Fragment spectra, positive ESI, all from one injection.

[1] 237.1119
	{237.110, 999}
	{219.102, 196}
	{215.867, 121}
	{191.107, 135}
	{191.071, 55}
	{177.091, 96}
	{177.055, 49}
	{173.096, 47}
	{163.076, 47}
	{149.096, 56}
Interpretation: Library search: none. No confident formula. Precursor loses H2O to 219.102, CH2O2 to 191.107, C2H6O to 191.071, C2H4O2 to 177.091. Low-mass fragments fit 149.096 C10H13O+. tR 4.7 min.

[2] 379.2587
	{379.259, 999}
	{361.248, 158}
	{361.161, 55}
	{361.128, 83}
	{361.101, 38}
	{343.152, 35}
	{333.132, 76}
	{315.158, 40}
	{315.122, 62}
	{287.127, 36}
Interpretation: Ion formula probably C21H35N2O4+. tR 4.7 min.

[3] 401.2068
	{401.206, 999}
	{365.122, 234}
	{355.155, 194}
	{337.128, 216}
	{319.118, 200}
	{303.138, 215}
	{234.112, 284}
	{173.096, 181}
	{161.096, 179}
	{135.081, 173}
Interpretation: Ion formula probably C22H29N2O5+. tR 4.7 min.
Annotated peaks: 135.081 C9H11O+; 161.096 C11H13O+; 173.096 C12H13O+; 234.112 C13H16NO3+; 303.138 C21H19O2+ (loss of CH10N2O3); 355.155 C21H23O5+ (loss of CH6N2); 401.206 precursor

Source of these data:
Organism listed for the study: Synechococcus and Environmental
Acquired on: Q-Exactive HF
Preparation in this study: DOM extracted on PPL solid phase; LC-MS/MS on Q-Exactive HF in positive mode, data-dependent MS2.
Method: Q-Exactive HF, positive mode, MS2
Project: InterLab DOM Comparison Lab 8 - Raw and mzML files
Keywords: InterLab DOM Samples
